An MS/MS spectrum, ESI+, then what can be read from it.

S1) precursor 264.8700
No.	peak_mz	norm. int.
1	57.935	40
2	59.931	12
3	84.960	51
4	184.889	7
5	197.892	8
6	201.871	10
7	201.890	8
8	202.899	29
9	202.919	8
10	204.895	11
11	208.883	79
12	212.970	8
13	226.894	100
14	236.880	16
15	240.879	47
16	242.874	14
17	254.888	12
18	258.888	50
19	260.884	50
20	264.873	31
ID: Likely inorganic or metal-containing ion. (p = 0.80). It comes off at 11.9 min.

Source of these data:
Acquired on: Q Exactive
Sample: run type: blank
Data set: SEED - Saliva Dataset
Keywords: saliva, human, SEED
Accession: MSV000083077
